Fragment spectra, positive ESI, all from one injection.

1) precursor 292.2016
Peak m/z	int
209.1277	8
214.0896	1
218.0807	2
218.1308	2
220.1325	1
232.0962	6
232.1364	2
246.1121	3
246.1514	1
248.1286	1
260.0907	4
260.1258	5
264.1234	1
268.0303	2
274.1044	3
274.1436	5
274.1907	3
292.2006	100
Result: Precursor loses H2O to 274.1907. tR 312 s.

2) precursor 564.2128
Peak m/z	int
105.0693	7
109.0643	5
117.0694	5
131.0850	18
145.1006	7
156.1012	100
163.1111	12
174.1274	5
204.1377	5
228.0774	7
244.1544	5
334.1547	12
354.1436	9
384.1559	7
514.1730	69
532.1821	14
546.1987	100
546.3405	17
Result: Formula candidates: C29H36NNaO7P+, score 0.14. Fragments with one fitting formula: 163.1111 C11H15O+, 156.1012 C8H14NO2+, 145.1006 C11H13+, 131.0850 C10H11+, 105.0693 C8H9+. tR 343 s.

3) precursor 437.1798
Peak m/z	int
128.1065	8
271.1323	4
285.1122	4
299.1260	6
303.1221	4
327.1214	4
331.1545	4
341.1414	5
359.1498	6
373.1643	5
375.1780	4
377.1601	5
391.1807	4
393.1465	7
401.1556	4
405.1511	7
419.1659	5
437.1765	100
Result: Tentative composition C22H29O9+. tR 347 s.

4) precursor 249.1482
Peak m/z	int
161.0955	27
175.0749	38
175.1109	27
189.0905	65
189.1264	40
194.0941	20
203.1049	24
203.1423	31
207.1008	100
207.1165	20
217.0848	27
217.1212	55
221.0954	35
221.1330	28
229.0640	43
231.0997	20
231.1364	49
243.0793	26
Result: Formula candidates: C15H21O3+, score 0.93. If C15H21O3+: fragment formulas: 231.1364 C15H19O2+, 217.1212 C14H17O2+, 207.1008 C12H15O3+, 203.1423 C14H19O+, 203.1049 C13H15O2+, 189.1264 C13H17O+, 189.0905 C12H13O2+, 175.1109 C12H15O+, 175.0749 C11H11O2+, 161.0955 C11H13O+. Precursor loses H2O to 231.1364, CH4O to 217.1212, C3H6 to 207.1008, C2H4O2 to 189.1264. tR 403 s.

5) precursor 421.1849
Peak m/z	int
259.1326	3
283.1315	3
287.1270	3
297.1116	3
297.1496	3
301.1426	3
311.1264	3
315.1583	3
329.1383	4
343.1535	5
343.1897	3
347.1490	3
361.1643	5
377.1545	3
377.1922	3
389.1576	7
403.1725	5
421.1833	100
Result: Ion C22H29O8+, likely [M+H]+ of C22H28O8; structure open. Confidence 0.87. tR 407 s.
Assigned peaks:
- 421.1833 precursor
- 403.1725 C22H27O7+ loss of H2O
- 389.1576 C21H25O7+ loss of CH4O
- 343.1897 C21H27O4+ loss of CH2O4
- 343.1535 C20H23O5+ loss of C2H6O3
- 315.1583 C19H23O4+
- 311.1264 C19H19O4+
- 301.1426 C18H21O4+
- 287.1270 C17H19O4+
- 283.1315 C18H19O3+
- 259.1326 C16H19O3+

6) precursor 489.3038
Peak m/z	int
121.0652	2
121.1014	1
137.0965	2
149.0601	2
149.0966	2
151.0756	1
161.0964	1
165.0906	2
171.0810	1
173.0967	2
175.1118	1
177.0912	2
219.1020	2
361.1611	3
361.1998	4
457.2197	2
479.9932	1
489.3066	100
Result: Fragments with one fitting formula: 165.0906 C10H13O2+. tR 504 s.

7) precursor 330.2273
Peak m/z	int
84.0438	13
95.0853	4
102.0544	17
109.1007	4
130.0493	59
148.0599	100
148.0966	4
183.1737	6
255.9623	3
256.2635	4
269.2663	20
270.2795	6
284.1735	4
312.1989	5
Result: [M+H]+ of C17H31NO5; probably glutamate dodecanoic acid, CCCCCCCCCCCC(=O)NC(CCC(=O)O)C(=O)O or a near isomer. Class: Carboxylic acids and derivatives. Confidence 0.88. tR 514 s.
Assigned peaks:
- 183.1737 C12H23O+
- 148.0599 C5H10NO4+
- 130.0493 C5H8NO3+
- 109.1007 C8H13+
- 102.0544 C4H8NO2+
- 84.0438 C4H6NO+
Ranked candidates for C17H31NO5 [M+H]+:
- glutamate dodecanoic acid, CCCCCCCCCCCC(=O)NC(CCC(=O)O)C(=O)O (0.88)
- not listed (0.12)

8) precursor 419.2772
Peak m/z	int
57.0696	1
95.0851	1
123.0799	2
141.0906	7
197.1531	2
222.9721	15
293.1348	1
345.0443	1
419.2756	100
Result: Composition C23H40NaO5+; not identified further. Another ion of the same compound would help confirm this. tR 598 s.

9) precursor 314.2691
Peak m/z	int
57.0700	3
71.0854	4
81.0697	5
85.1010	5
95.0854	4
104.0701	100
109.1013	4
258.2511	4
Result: Formula candidates: C18H36NO3+, score 0.88. If right, neutral C18H35NO3, [M+H]+. If C18H36NO3+: fragments: 109.1013 C8H13+, 104.0701 C4H10NO2+, 95.0854 C7H11+, 85.1010 C6H13+, 81.0697 C6H9+, 71.0854 C5H11+. tR 628 s.

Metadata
Source given for the study: environmental samples
MS platform: LTQ Orbitrap Elite
Preparation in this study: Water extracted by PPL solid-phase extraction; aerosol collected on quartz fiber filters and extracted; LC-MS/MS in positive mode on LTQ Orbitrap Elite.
Extract: PPL solid-phase extraction
Material: seawater or river water
Setting: surf zone
Method: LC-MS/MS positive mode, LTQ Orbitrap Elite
Latitude and longitude as deposited: 32.87 N, 117.26 W
Data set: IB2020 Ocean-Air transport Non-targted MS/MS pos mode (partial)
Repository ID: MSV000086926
